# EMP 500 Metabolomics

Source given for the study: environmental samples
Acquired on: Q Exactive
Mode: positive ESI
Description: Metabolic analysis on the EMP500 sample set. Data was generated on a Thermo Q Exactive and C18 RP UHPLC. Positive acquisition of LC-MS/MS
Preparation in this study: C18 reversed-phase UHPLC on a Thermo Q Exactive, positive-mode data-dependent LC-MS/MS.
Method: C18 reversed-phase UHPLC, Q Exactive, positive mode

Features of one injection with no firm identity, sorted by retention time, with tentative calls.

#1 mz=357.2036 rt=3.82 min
67.055 (1%) C5H7+
69.070 (1%) C5H9+
79.054 (1%) C6H7+
81.034 (1%) C5H5O+
81.070 (2%) C6H9+
91.054 (1%) C7H7+
93.070 (2%) C7H9+
95.049 (1%) C6H7O+
95.085 (1%) C7H11+
97.065 (1%) C6H9O+
105.070 (2%) C8H9+
107.086 (1%) C8H11+
109.065 (1%) C7H9O+
109.101 (1%) C8H13+
113.060 (1%) C6H9O2+
117.070 (1%) C9H9+
119.085 (1%) C9H11+
121.065 (1%) C8H9O+
121.101 (1%) C9H13+
129.070 (1%) C10H9+
131.085 (1%) C10H11+
133.101 (1%) C10H13+
135.081 (1%) C9H11O+
143.086 (1%) C11H11+
145.101 (1%) C11H13+
147.117 (1%) C11H15+
149.096 (1%) C10H13O+
157.101 (1%) C12H13+
161.096 (1%) C11H13O+
169.101 (1%) C13H13+
171.117 (1%) C13H15+
179.068 (1%)
285.146 (1%)
339.193 (11%)
340.197 (1%)
357.204 (100%) precursor
Assignment: Composition C22H29O4+; not identified further.

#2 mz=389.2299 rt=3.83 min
67.054 (6%) C5H7+
69.070 (3%) C5H9+
71.049 (3%) C4H7O+
79.054 (3%) C6H7+
81.070 (5%) C6H9+
85.029 (4%) C4H5O2+
91.054 (4%) C7H7+
93.070 (5%) C7H9+
95.049 (2%) C6H7O+
95.086 (6%) C7H11+
99.080 (2%) C6H11O+
105.070 (4%) C8H9+
107.085 (3%) C8H11+
109.101 (25%) C8H13+
113.060 (2%) C6H9O2+
117.070 (2%) C9H9+
119.085 (4%) C9H11+
121.101 (3%) C9H13+
129.070 (3%) C10H9+
131.086 (5%) C10H11+
133.101 (4%) C10H13+
135.117 (2%) C10H15+
137.096 (2%) C9H13O+
143.086 (2%) C11H11+
145.101 (3%) C11H13+
147.117 (2%) C11H15+
149.096 (2%) C10H13O+
159.081 (6%) C11H11O+
159.117 (2%) C12H15+
161.096 (2%) C11H13O+
171.117 (2%) C13H15+
175.148 (2%) C13H19+
221.154 (2%) C14H21O2+
301.216 (2%)
371.221 (2%) C21H32NaO4+ (H2O lost)
389.230 (100%) precursor
Assignment: Ion C21H34NaO5+, likely [M+Na]+ of C21H34O5; structure open. A better scan would help confirm this.

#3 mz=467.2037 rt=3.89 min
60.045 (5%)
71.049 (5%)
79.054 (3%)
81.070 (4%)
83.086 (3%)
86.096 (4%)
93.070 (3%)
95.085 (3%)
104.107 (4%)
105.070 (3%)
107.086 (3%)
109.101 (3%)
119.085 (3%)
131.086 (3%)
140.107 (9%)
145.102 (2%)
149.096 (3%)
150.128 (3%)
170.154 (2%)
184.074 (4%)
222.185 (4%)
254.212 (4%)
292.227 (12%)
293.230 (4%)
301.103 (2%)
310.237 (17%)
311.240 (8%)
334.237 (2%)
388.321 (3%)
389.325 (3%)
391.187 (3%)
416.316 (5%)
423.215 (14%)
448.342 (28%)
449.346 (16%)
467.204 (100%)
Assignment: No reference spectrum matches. No confident formula. Neutral losses: CO2 to 423.215. Fragments with one fitting formula: 170.154 C10H20NO+, 150.128 C10H16N+, 145.102 C11H13+, 131.086 C10H11+, 119.085 C9H11+, 109.101 C8H13+, 107.086 C8H11+, 105.070 C8H9+, 104.107 C5H14NO+, 95.085 C7H11+, 93.070 C7H9+, 86.096 C5H12N+, 83.086 C6H11+, 81.070 C6H9+, 79.054 C6H7+, 71.049 C4H7O+, 60.045 C2H6NO+.

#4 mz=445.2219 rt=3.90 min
57.034 (9%) C3H5O+
67.055 (8%) C5H7+
79.054 (9%) C6H7+
81.070 (19%) C6H9+
91.054 (19%) C7H7+
93.070 (17%) C7H9+
95.049 (8%) C6H7O+
95.086 (8%) C7H11+
97.065 (9%) C6H9O+
105.070 (23%) C8H9+
109.101 (7%) C8H13+
117.070 (24%) C9H9+
119.085 (15%) C9H11+
121.065 (17%) C8H9O+
121.101 (7%) C9H13+
123.045 (31%) C7H7O2+
123.081 (7%) C8H11O+
129.070 (9%) C10H9+
131.086 (16%) C10H11+
133.101 (9%) C10H13+
135.080 (9%) C9H11O+
145.101 (21%) C11H13+
159.080 (9%) C11H11O+
159.117 (7%) C12H15+
165.055 (19%) C9H9O3+
169.101 (10%) C13H13+
181.101 (7%) C14H13+
183.066 (40%) C9H11O4+
187.112 (29%) C13H15O+
197.081 (100%) C10H13O4+
201.128 (7%) C14H17O+
205.123 (7%) C13H17O2+
286.238 (16%)
318.208 (8%)
413.198 (9%) C24H29O6+ (CH4O lost)
445.218 (50%) precursor
Assignment: Ion C25H33O7+, likely [M+H]+ of C25H32O7; structure open.

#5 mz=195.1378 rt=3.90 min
55.055 (5%) C4H7+
58.066 (5%)
67.055 (32%) C5H7+
69.070 (8%) C5H9+
71.049 (4%) C4H7O+
79.054 (18%) C6H7+
81.034 (10%) C5H5O+
81.070 (50%) C6H9+
83.049 (11%) C5H7O+
83.086 (6%) C6H11+
89.060 (5%)
91.054 (11%) C7H7+
93.070 (39%) C7H9+
95.049 (64%) C6H7O+
95.086 (20%) C7H11+
97.065 (10%) C6H9O+ (C6H10O lost)
105.070 (4%) C8H9+ (C4H10O2 lost)
107.086 (17%) C8H11+ (C4H8O2 lost)
111.080 (5%) C7H11O+ (C5H8O lost)
113.964 (3%)
117.070 (10%) C9H9+ (C3H10O2 lost)
121.028 (5%)
121.065 (6%) C8H9O+ (C4H10O lost)
121.101 (8%) C9H13+ (C3H6O2 lost)
123.080 (10%) C8H11O+ (C4H8O lost)
131.086 (11%) C10H11+ (C2H8O2 lost)
133.101 (11%) C10H13+ (C2H6O2 lost)
135.044 (14%)
135.117 (17%) C10H15+ (C2H4O2 lost)
149.060 (18%)
149.133 (15%) C11H17+ (CH2O2 lost)
159.117 (14%) C12H15+ (2 H2O lost)
167.070 (100%)
168.074 (5%)
177.128 (9%) C12H17O+ (H2O lost)
195.138 (16%) precursor
Assignment: Composition C12H19O2+; not identified further.

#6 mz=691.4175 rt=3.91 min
357.204 (100%) C20H30NaO4+
358.207 (11%)
379.186 (10%) C22H28NaO4+
380.189 (1%)
Assignment: Best ion formula, uncertain: C40H60NaO8+.

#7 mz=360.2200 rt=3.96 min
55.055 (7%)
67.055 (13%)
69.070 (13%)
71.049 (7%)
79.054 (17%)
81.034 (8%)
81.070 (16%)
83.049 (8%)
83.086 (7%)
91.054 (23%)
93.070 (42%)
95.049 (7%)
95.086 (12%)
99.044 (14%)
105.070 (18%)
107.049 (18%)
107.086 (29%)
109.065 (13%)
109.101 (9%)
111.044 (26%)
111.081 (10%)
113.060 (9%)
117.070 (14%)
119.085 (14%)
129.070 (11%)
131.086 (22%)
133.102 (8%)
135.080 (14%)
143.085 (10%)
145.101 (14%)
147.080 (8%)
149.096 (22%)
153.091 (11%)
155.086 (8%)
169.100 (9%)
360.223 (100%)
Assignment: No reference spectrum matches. Tentative formulas, best first: C18H34NO4S+ 0.88. The first would be C18H33NO4S as [M+H]+. If C18H34NO4S+: assigned ions: 169.100 C13H13+, 155.086 C12H11+, 153.091 C9H13O2+, 149.096 C10H13O+, 147.080 C10H11O+, 145.101 C11H13+, 143.085 C11H11+, 135.080 C9H11O+, 133.102 C10H13+, 131.086 C10H11+, 129.070 C10H9+, 119.085 C9H11+, 117.070 C9H9+, 113.060 C6H9O2+, 111.081 C7H11O+, 111.044 C6H7O2+, 109.101 C8H13+, 109.065 C7H9O+, 107.086 C8H11+, 107.049 C7H7O+, 105.070 C8H9+, 99.044 C5H7O2+, 95.086 C7H11+, 95.049 C6H7O+, 93.070 C7H9+, 91.054 C7H7+, 83.086 C6H11+, 83.049 C5H7O+, 81.070 C6H9+, 81.034 C5H5O+, 79.054 C6H7+, 71.049 C4H7O+, 69.070 C5H9+, 67.055 C5H7+, 55.055 C4H7+.

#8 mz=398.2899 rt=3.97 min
67.055 (33%) C5H7+
69.070 (41%) C5H9+
71.049 (49%) C4H7O+
79.054 (43%) C6H7+
81.070 (46%) C6H9+
91.054 (68%) C7H7+
93.070 (47%) C7H9+
95.086 (33%) C7H11+
105.070 (45%) C8H9+
107.086 (37%) C8H11+
117.070 (92%) C9H9+
119.086 (45%) C9H11+
121.065 (24%) C8H9O+
121.101 (25%) C9H13+
123.080 (31%) C8H11O+
129.070 (38%) C10H9+
131.086 (81%) C10H11+
133.101 (60%) C10H13+
135.080 (22%) C9H11O+
141.070 (44%) C11H9+
143.086 (38%) C11H11+
145.101 (51%) C11H13+
149.096 (28%) C10H13O+
155.086 (29%) C12H11+
157.101 (86%) C12H13+
159.117 (78%) C12H15+
161.096 (77%) C11H13O+
169.101 (39%) C13H13+
171.117 (23%) C13H15+
173.132 (42%) C13H17+
183.117 (90%) C14H15+
185.096 (23%) C13H13O+
187.112 (29%) C13H15O+
201.127 (100%) C14H17O+
229.123 (26%)
233.153 (28%)
Assignment: Ion C22H40NO5+, likely [M+NH4]+ of C22H36O5; structure open.

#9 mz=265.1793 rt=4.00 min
55.055 (19%) C4H7+
57.070 (11%) C4H9+
67.055 (50%) C5H7+
69.070 (9%) C5H9+
79.054 (51%) C6H7+
81.070 (40%) C6H9+
83.049 (10%) C5H7O+
91.054 (30%) C7H7+
93.070 (55%) C7H9+
95.049 (10%) C6H7O+
95.086 (19%) C7H11+
101.060 (29%) C5H9O2+
105.070 (24%) C8H9+
107.086 (16%) C8H11+
109.101 (12%) C8H13+
111.044 (28%) C6H7O2+
117.070 (39%) C9H9+
119.086 (24%) C9H11+
121.101 (40%) C9H13+
127.075 (19%) C7H11O2+
129.055 (17%) C6H9O3+
131.086 (46%) C10H11+
133.101 (20%) C10H13+
135.117 (30%) C10H15+
145.101 (55%) C11H13+
147.117 (29%) C11H15+
157.102 (10%)
159.117 (42%) C12H15+
163.112 (30%) C11H15O+
169.102 (11%) C13H13+ (C3H12O3 lost)
173.132 (23%) C13H17+ (C3H8O3 lost)
187.112 (14%) C13H15O+ (C3H10O2 lost)
201.164 (100%) C15H21+ (CH2O2 + H2O lost)
211.148 (10%) C16H19+ (3 H2O lost)
229.159 (28%) C16H21O+ (2 H2O lost)
247.169 (16%) C16H23O2+ (H2O lost)
Assignment: A weak lead: FA 16:4;O, C16H24O3, [M+H]+.

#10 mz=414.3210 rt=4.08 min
57.034 (6%) C3H5O+
67.055 (8%) C5H7+
69.070 (8%) C5H9+
73.065 (9%) C4H9O+
79.054 (6%) C6H7+
81.070 (12%) C6H9+
83.086 (5%) C6H11+
91.054 (6%) C7H7+
93.070 (9%) C7H9+
95.086 (9%) C7H11+
99.081 (4%) C6H11O+
105.070 (7%) C8H9+
107.086 (9%) C8H11+
109.065 (7%) C7H9O+
109.101 (7%) C8H13+
117.070 (4%) C9H9+
119.085 (18%) C9H11+
121.101 (8%) C9H13+
131.086 (10%) C10H11+
133.065 (26%) C9H9O+
133.102 (6%) C10H13+
135.117 (12%) C10H15+
137.096 (10%) C9H13O+
145.101 (6%) C11H13+
147.118 (5%) C11H15+
149.096 (12%) C10H13O+
151.113 (5%) C10H15O+
153.128 (10%) C10H17O+
163.111 (7%) C11H15O+
181.123 (7%) C11H17O2+
217.143 (6%) C11H21O4+
263.200 (14%)
319.227 (100%) C20H31O3+ (C3H13NO2 lost)
320.229 (9%)
337.237 (27%) C20H33O4+ (C3H11NO lost)
351.253 (26%) C21H35O4+ (C2H9NO lost)
Assignment: Best ion formula, uncertain: C23H44NO5+.

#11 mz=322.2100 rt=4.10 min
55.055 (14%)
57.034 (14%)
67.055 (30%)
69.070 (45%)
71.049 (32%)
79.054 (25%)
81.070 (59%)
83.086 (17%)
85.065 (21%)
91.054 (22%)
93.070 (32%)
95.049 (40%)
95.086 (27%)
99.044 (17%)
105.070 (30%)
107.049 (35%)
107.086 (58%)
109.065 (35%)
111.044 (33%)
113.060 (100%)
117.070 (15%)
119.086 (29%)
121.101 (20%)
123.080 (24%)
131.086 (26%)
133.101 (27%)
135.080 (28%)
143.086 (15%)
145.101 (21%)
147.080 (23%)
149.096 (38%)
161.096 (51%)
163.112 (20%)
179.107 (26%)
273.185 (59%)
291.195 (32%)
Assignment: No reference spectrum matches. No confident formula. Fragments with one fitting formula: 121.101 C9H13+, 119.086 C9H11+, 117.070 C9H9+, 107.086 C8H11+, 105.070 C8H9+, 95.086 C7H11+, 93.070 C7H9+, 91.054 C7H7+, 83.086 C6H11+, 81.070 C6H9+, 79.054 C6H7+, 71.049 C4H7O+, 69.070 C5H9+, 67.055 C5H7+, 57.034 C3H5O+, 55.055 C4H7+. Possible markers: 91.054 (benzyl or tropylium).

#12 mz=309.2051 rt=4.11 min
67.055 (3%)
69.070 (3%)
81.070 (9%) C6H9+
93.070 (3%)
95.086 (4%) C7H11+
107.085 (3%)
109.065 (3%)
109.101 (3%)
111.044 (15%) C6H7O2+
119.086 (2%)
121.101 (3%)
125.060 (4%)
133.101 (4%)
135.080 (3%)
135.117 (5%) C10H15+
137.060 (100%) C8H9O2+
137.132 (2%)
138.063 (4%)
147.117 (5%) C11H15+
149.096 (3%)
151.076 (2%)
161.096 (5%) C11H13O+
161.133 (3%)
163.112 (4%)
165.091 (3%)
175.112 (5%) C12H15O+
179.107 (3%)
193.123 (3%)
203.180 (9%) C15H23+
213.164 (4%)
221.190 (3%)
231.174 (14%) C16H23O+ (C2H6O3 lost)
249.185 (12%) C16H25O2+ (C2H4O2 lost)
277.179 (51%) C17H25O3+ (CH4O lost)
278.183 (5%)
295.190 (19%) C17H27O4+ (CH2 lost)
Assignment: Ion C18H29O4+, likely [M+H]+ of C18H28O4; structure open.

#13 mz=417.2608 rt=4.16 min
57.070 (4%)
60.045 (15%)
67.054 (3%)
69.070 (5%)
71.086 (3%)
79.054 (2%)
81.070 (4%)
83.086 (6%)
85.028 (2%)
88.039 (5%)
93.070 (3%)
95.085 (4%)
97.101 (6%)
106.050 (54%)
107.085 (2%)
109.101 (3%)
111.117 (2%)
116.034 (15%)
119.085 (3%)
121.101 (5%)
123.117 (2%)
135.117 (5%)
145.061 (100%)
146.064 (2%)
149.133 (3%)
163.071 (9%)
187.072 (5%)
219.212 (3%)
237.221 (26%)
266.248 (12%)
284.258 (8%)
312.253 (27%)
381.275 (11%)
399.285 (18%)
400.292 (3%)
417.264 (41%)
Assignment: Best ion formula, uncertain: C23H38NaO5+. The call may need more than this one scan. Some main peaks are unassigned, so the spectrum may be mixed.

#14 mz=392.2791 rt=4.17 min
57.034 (9%) C3H5O+
67.055 (9%) C5H7+
79.054 (4%) C6H7+
81.070 (5%) C6H9+
85.065 (16%) C5H9O+
91.054 (6%) C7H7+
93.070 (5%) C7H9+
95.049 (29%) C6H7O+
95.085 (3%)
105.070 (5%) C8H9+
107.086 (3%)
109.065 (16%) C7H9O+
113.060 (100%) C6H9O2+
117.070 (7%) C9H9+
119.085 (5%) C9H11+
123.080 (3%)
129.070 (5%) C10H9+
131.086 (6%) C10H11+
133.101 (3%)
135.080 (5%) C9H11O+
141.070 (5%) C11H9+
143.086 (7%) C11H11+
145.101 (9%) C11H13+
147.081 (4%)
149.023 (14%) C8H5O3+
155.086 (4%)
157.101 (3%)
159.081 (3%)
159.117 (5%) C12H15+
161.096 (5%) C11H13O+
165.091 (3%)
169.101 (12%) C13H13+
181.101 (4%) C14H13+
183.117 (4%) C14H15+
187.112 (12%) C13H15O+
219.138 (6%) C14H19O2+
Assignment: Ion C23H38NO4+, likely [M+NH4]+ of C23H34O4; structure open.

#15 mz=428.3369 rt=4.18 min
59.061 (5%)
67.055 (18%) C5H7+
69.070 (6%) C5H9+
79.054 (8%) C6H7+
81.070 (22%) C6H9+
83.086 (9%) C6H11+
93.070 (11%) C7H9+
95.049 (10%) C6H7O+
95.085 (22%) C7H11+
97.959 (5%)
105.070 (20%) C8H9+
107.086 (8%) C8H11+
109.101 (100%) C8H13+
110.105 (55%)
113.096 (5%) C7H13O+
119.085 (27%) C9H11+
121.101 (6%) C9H13+
129.071 (7%) C10H9+
131.085 (6%) C10H11+
133.065 (7%) C9H9O+
133.101 (9%) C10H13+
135.081 (8%) C9H11O+
136.084 (7%)
145.101 (7%) C11H13+
147.080 (5%) C10H11O+
147.118 (5%) C11H15+
149.096 (5%) C10H13O+
157.101 (10%) C12H13+
159.080 (8%) C11H11O+
159.116 (5%)
160.084 (10%)
161.097 (7%) C11H13O+
173.097 (9%) C12H13O+
183.047 (5%)
211.145 (5%)
227.144 (5%) C16H19O+
Assignment: Best ion formula, uncertain: C24H46NO5+. A better scan would help confirm this.

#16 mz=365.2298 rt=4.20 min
67.055 (8%) C5H7+
69.070 (8%) C5H9+
71.086 (6%) C5H11+
79.054 (10%) C6H7+
81.070 (20%) C6H9+
91.054 (7%) C7H7+
93.070 (14%) C7H9+
95.049 (7%) C6H7O+
95.085 (11%) C7H11+
99.080 (6%) C6H11O+
105.070 (9%) C8H9+
107.086 (11%) C8H11+
109.065 (11%) C7H9O+
109.101 (6%) C8H13+
119.086 (11%) C9H11+
121.101 (9%) C9H13+
125.096 (6%) C8H13O+
131.086 (8%) C10H11+
133.101 (6%) C10H13+
135.080 (6%) C9H11O+
135.117 (8%) C10H15+
137.060 (8%) C8H9O2+
143.085 (6%) C11H11+
145.101 (11%) C11H13+
149.096 (6%) C10H13O+
157.102 (7%) C12H13+
159.117 (9%) C12H15+
161.096 (7%) C11H13O+
163.112 (6%) C11H15O+
173.097 (6%) C12H13O+
173.133 (6%) C13H17+
177.127 (7%) C12H17O+
183.117 (6%) C14H15+
329.248 (8%)
347.261 (13%)
365.229 (100%) precursor
Assignment: Ion C19H34NaO5+, likely [M+Na]+ of C19H34O5; structure open. Likely class: Fatty Acyls. A better scan would help confirm this.
